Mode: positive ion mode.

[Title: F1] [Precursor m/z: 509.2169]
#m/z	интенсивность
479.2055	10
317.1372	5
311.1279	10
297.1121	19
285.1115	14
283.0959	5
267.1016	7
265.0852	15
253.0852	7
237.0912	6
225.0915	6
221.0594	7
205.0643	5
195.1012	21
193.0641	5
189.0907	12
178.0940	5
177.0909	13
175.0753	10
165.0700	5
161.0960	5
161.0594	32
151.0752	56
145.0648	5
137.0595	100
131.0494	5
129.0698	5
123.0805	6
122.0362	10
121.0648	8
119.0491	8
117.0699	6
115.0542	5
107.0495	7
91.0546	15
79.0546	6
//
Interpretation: Tentative composition C29H33O8+. (p = 0.81). CE 27.5.
Peak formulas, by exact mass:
  479.2055 C28H31O7+ (CH2O lost)
  311.1279 C19H19O4+
  297.1121 C18H17O4+
  285.1115 C17H17O4+
  283.0959 C17H15O4+
  267.1016 C17H15O3+
  265.0852 C17H13O3+
  253.0852 C16H13O3+
  237.0912 C16H13O2+
  225.0915 C15H13O2+
  221.0594 C15H9O2+
  205.0643 C15H9O+
  195.1012 C11H15O3+
  193.0641 C14H9O+
  189.0907 C12H13O2+
  177.0909 C11H13O2+
  175.0753 C11H11O2+
  165.0700 C13H9+
  161.0960 C11H13O+
  161.0594 C10H9O2+
  151.0752 C9H11O2+
  145.0648 C10H9O+
  137.0595 C8H9O2+
  131.0494 C9H7O+
  129.0698 C10H9+
  123.0805 C8H11O+
  121.0648 C8H9O+
  119.0491 C8H7O+
  117.0699 C9H9+
  115.0542 C9H7+
  107.0495 C7H7O+
  91.0546 C7H7+
  79.0546 C6H7+

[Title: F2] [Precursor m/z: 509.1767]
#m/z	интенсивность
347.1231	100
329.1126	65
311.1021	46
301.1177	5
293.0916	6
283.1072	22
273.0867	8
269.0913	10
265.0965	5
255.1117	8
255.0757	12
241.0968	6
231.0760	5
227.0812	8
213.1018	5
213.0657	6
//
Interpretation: Ion C23H29N2O11+, likely [M+H]+ of C23H28N2O11; structure open. (p = 0.75). CE 27.5.
Peak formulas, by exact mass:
  347.1231 C17H19N2O6+
  329.1126 C17H17N2O5+
  311.1021 C17H15N2O4+
  301.1177 C16H17N2O4+
  283.1072 C16H15N2O3+
  273.0867 C14H13N2O4+
  269.0913 C15H13N2O3+
  265.0965 C16H13N2O2+
  255.0757 C14H11N2O3+
  241.0968 C14H13N2O2+
  231.0760 C12H11N2O3+
  227.0812 C13H11N2O2+
  213.1018 C13H13N2O+
  213.0657 C12H9N2O2+

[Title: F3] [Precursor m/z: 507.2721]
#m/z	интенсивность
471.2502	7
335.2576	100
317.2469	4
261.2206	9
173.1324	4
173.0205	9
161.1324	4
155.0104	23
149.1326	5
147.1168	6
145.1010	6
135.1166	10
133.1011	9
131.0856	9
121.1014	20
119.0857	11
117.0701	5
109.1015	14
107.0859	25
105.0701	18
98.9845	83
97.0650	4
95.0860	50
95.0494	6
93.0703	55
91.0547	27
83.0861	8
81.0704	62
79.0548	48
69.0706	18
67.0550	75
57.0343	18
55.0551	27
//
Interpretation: Likely the lipid LPG 18:3 (C24H43O9P, [M+H]+). (p = 0.89). CE 27.5.
Peak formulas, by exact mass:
  471.2502 C24H40O7P+ (2 H2O lost)
  335.2576 C21H35O3+
  317.2469 C21H33O2+
  261.2206 C18H29O+
  173.1324 C13H17+
  173.0205 C3H10O6P+
  161.1324 C12H17+
  155.0104 C3H8O5P+
  149.1326 C11H17+
  147.1168 C11H15+
  145.1010 C11H13+
  135.1166 C10H15+
  133.1011 C10H13+
  131.0856 C10H11+
  121.1014 C9H13+
  119.0857 C9H11+
  117.0701 C9H9+
  109.1015 C8H13+
  107.0859 C8H11+
  105.0701 C8H9+
  98.9845 H4O4P+
  97.0650 C6H9O+
  95.0860 C7H11+
  95.0494 C6H7O+
  93.0703 C7H9+
  91.0547 C7H7+
  83.0861 C6H11+
  81.0704 C6H9+
  79.0548 C6H7+
  69.0706 C5H9+
  67.0550 C5H7+
  57.0343 C3H5O+
  55.0551 C4H7+

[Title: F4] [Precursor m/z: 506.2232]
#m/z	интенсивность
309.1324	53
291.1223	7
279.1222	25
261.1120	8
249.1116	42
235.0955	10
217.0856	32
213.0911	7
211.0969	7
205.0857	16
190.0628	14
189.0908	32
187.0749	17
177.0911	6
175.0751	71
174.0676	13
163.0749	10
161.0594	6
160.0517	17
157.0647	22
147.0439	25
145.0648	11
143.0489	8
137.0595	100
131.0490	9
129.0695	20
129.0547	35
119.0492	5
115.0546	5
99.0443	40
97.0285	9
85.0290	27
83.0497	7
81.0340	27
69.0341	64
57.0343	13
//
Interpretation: Ion C22H36NO12+, likely [M+NH4]+ of C22H32O12; structure open. (p = 0.75). CE 27.5.
Peak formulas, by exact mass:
  309.1324 C16H21O6+
  279.1222 C15H19O5+
  261.1120 C15H17O4+
  249.1116 C14H17O4+
  217.0856 C13H13O3+
  213.0911 C14H13O2+
  211.0969 C11H15O4+
  205.0857 C12H13O3+
  190.0628 C11H10O3+•
  189.0908 C12H13O2+
  187.0749 C12H11O2+
  177.0911 C11H13O2+
  175.0751 C11H11O2+
  174.0676 C11H10O2+•
  163.0749 C10H11O2+
  161.0594 C10H9O2+
  160.0517 C10H8O2+•
  157.0647 C11H9O+
  147.0439 C9H7O2+
  145.0648 C10H9O+
  143.0489 C10H7O+
  137.0595 C8H9O2+
  131.0490 C9H7O+
  129.0695 C10H9+
  129.0547 C6H9O3+
  119.0492 C8H7O+
  115.0546 C9H7+
  99.0443 C5H7O2+
  97.0285 C5H5O2+
  85.0290 C4H5O2+
  83.0497 C5H7O+
  81.0340 C5H5O+
  69.0341 C4H5O+
  57.0343 C3H5O+

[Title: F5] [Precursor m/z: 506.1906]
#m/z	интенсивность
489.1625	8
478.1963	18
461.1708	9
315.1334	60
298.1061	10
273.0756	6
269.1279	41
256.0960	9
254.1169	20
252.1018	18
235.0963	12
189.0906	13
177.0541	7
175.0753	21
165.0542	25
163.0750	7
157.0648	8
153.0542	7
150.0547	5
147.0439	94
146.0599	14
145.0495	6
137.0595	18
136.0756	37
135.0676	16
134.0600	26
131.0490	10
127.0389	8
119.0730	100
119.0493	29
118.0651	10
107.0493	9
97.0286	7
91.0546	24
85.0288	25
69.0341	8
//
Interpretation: Candidate ion formulas, none certain: C27H28N3O7+, score 0.15. Losses from the precursor: CO to 478.1963. By mass alone: 136.0756 C8H10NO+, 127.0389 C6H7O3+, 118.0651 C8H8N+, 107.0493 C7H7O+, 97.0286 C5H5O2+, 91.0546 C7H7+, 85.0288 C4H5O2+, 69.0341 C4H5O+. Commonly read as 136.0756 (tyrosine immonium), 91.0546 (benzyl or tropylium), though other structures fit. CE 27.5.

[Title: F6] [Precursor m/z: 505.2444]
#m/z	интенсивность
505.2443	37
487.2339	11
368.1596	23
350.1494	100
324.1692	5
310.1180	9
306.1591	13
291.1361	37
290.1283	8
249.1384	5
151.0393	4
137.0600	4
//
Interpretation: Tentative composition C28H33N4O5+. (p = 0.65). CE 27.5.
Peak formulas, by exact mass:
  505.2443 C28H33N4O5+ (precursor)
  487.2339 C28H31N4O4+ (H2O lost)
  368.1596 C20H22N3O4+
  350.1494 C20H20N3O3+
  310.1180 C17H16N3O3+
  306.1591 C19H20N3O+
  291.1361 C18H17N3O+•
  290.1283 C18H16N3O+
  249.1384 C17H17N2+
  151.0393 C8H7O3+
  137.0600 C8H9O2+

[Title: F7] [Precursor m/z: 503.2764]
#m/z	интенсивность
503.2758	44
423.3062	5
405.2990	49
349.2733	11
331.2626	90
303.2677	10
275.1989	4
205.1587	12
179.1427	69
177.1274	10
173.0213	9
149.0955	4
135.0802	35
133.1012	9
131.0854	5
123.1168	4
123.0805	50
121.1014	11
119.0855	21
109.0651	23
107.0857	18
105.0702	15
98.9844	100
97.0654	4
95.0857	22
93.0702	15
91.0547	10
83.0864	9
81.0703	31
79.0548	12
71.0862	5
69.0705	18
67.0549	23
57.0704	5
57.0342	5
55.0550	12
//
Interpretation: Tentative composition C25H44O8P+. (p = 0.56). CE 27.5.
Peak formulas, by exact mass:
  503.2758 C25H44O8P+ (precursor)
  405.2990 C25H41O4+ (H3PO4 lost)
  349.2733 C22H37O3+
  331.2626 C22H35O2+
  303.2677 C21H35O+
  205.1587 C14H21O+
  179.1427 C12H19O+
  177.1274 C12H17O+
  173.0213 C3H10O6P+
  149.0955 C10H13O+
  135.0802 C9H11O+
  133.1012 C10H13+
  131.0854 C10H11+
  123.1168 C9H15+
  123.0805 C8H11O+
  121.1014 C9H13+
  119.0855 C9H11+
  109.0651 C7H9O+
  107.0857 C8H11+
  105.0702 C8H9+
  98.9844 H4O4P+
  97.0654 C6H9O+
  95.0857 C7H11+
  93.0702 C7H9+
  91.0547 C7H7+
  83.0864 C6H11+
  81.0703 C6H9+
  79.0548 C6H7+
  71.0862 C5H11+
  69.0705 C5H9+
  67.0549 C5H7+
  57.0704 C4H9+
  57.0342 C3H5O+
  55.0550 C4H7+

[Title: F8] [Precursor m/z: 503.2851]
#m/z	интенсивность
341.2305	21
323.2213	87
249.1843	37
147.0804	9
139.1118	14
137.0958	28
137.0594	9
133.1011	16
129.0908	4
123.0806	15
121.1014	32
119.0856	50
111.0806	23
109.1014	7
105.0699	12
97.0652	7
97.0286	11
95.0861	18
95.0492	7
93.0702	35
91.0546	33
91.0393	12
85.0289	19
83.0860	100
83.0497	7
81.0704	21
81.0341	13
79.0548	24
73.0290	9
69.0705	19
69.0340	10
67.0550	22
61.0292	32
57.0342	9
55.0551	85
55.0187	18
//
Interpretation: Tentative composition C25H43O10+. (p = 0.60). CE 27.5.
Peak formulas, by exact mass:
  323.2213 C19H31O4+
  249.1843 C16H25O2+
  147.0804 C10H11O+
  139.1118 C9H15O+
  137.0958 C9H13O+
  137.0594 C8H9O2+
  133.1011 C10H13+
  129.0908 C7H13O2+
  123.0806 C8H11O+
  121.1014 C9H13+
  119.0856 C9H11+
  111.0806 C7H11O+
  109.1014 C8H13+
  105.0699 C8H9+
  97.0652 C6H9O+
  97.0286 C5H5O2+
  95.0861 C7H11+
  95.0492 C6H7O+
  93.0702 C7H9+
  91.0546 C7H7+
  91.0393 C3H7O3+
  85.0289 C4H5O2+
  83.0860 C6H11+
  83.0497 C5H7O+
  81.0704 C6H9+
  81.0341 C5H5O+
  79.0548 C6H7+
  73.0290 C3H5O2+
  69.0705 C5H9+
  69.0340 C4H5O+
  67.0550 C5H7+
  61.0292 C2H5O2+
  57.0342 C3H5O+
  55.0551 C4H7+
  55.0187 C3H3O+

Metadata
Study organism: Cycas revoluta
Instrument: Q Exactive
Study: Reference metabolome of Cycas revoluta, several tissues, redundant spectra removed
